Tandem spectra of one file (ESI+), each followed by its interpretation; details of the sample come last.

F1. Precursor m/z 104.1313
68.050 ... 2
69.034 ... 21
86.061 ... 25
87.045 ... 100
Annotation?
No confident match or formula. The spectrum may be mixed. RT 9.7 min. Energy setting: 35.

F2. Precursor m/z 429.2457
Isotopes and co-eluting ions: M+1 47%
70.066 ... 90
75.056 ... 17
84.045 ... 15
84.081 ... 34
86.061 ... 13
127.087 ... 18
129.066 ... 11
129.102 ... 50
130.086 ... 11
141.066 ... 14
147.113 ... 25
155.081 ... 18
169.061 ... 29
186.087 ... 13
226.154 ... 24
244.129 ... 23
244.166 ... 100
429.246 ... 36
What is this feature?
Fragments with one fitting formula: 169.061 C7H9N2O3+, 155.081 C7H11N2O2+, 147.113 C6H15N2O2+, 141.066 C6H9N2O2+, 130.086 C6H12NO2+, 129.102 C6H13N2O+, 129.066 C5H9N2O2+, 127.087 C6H11N2O+, 86.061 C4H8NO+, 84.081 C5H10N+, 84.045 C4H6NO+, 75.056 C2H7N2O+, 70.066 C4H8N+. Possible markers: 84.081 (lysine or pipecolate immonium), 84.045 (glutamate or glutamine fragment), 70.066 (proline immonium). RT 9.7 min. Energy setting: 35.

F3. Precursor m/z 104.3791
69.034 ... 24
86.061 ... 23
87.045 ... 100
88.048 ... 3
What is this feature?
Unknown. The spectrum may be mixed. RT 9.7 min. Energy setting: 35.

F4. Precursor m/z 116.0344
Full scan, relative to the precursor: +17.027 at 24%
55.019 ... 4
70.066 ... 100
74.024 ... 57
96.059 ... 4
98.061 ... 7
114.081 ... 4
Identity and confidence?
Ion formula C4H6NO3+; adduct and structure open. May be an in-source fragment. Some main peaks are unassigned, so the spectrum may be mixed. RT 9.8 min. Energy setting: 35.

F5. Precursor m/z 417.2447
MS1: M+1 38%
70.066 ... 25 = C4H8N+
84.081 ... 100 = C5H10N+
85.029 ... 11 = C4H5O2+
86.061 ... 14 = C4H8NO+
87.045 ... 17 = C4H7O2+
102.055 ... 7 = C4H8NO2+
104.071 ... 39 = C4H10NO2+
129.102 ... 62 = C6H13N2O+
145.050 ... 7 = C6H9O4+
168.113 ... 9 = C8H14N3O+
186.124 ... 17 = C8H16N3O2+
187.144 ... 7 = C9H19N2O2+
226.119 ... 9 = C10H16N3O3+
283.140 ... 11 = C12H19N4O4+
304.867 ... 9
318.177 ... 14
400.220 ... 8 = C17H30N5O6+ (loss of NH3)
417.247 ... 55 = C17H33N6O6+ precursor
Annotation?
Best ion formula, uncertain: C17H33N6O6+. Estimated probability 0.58. RT 9.8 min. Energy setting: 35.

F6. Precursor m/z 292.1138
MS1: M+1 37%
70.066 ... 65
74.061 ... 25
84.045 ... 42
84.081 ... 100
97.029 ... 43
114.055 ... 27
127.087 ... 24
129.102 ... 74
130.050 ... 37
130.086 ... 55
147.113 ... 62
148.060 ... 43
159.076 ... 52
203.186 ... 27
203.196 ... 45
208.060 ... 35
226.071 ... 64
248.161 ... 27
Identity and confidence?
Fragments with one fitting formula: 147.113 C6H15N2O2+, 130.086 C6H12NO2+, 130.050 C5H8NO3+, 129.102 C6H13N2O+, 127.087 C6H11N2O+, 114.055 C5H8NO2+, 97.029 C5H5O2+, 84.081 C5H10N+, 84.045 C4H6NO+, 74.061 C3H8NO+, 70.066 C4H8N+. Possible markers: 84.081 (lysine or pipecolate immonium), 84.045 (glutamate or glutamine fragment), 70.066 (proline immonium). RT 10.0 min. Energy setting: 35.

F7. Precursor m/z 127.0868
70.066 ... 100 = C4H8N+ (loss of C2H3NO)
71.066 ... 22
71.077 ... 26
71.083 ... 30
73.946 ... 20
82.066 ... 58 = C5H8N+ (loss of CH3NO)
85.077 ... 23 = C4H9N2+ (loss of C2H2O)
110.072 ... 22
What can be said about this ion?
Best ion formula, uncertain: C6H11N2O+. May be an in-source fragment. Estimated probability 0.68. RT 10.1 min. Energy setting: 35.

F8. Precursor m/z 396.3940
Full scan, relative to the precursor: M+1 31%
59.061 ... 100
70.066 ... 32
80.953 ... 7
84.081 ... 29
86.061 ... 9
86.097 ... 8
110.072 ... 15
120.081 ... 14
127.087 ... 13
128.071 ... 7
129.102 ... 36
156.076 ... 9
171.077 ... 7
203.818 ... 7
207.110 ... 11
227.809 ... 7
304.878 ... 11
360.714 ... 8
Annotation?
Fragments with one fitting formula: 171.077 C7H11N2O3+, 129.102 C6H13N2O+, 128.071 C6H10NO2+, 127.087 C6H11N2O+, 120.081 C8H10N+, 110.072 C5H8N3+, 86.097 C5H12N+, 86.061 C4H8NO+, 84.081 C5H10N+, 70.066 C4H8N+. Possible markers: 84.081 (lysine or pipecolate immonium), 70.066 (proline immonium). RT 10.1 min. Energy setting: 35.

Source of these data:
Organism: Bacteroides thetaiotaomicron
Acquired on: Thermo Q-Exactive HF
Preparation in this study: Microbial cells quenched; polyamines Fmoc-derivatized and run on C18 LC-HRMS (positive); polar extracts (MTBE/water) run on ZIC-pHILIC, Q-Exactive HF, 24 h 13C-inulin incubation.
Sample: time: 24 h; material: microbial cells; strain: ATCC 29148; method: HILIC-HRMS; treatment: 13C-labelled inulin tracer
Dataset: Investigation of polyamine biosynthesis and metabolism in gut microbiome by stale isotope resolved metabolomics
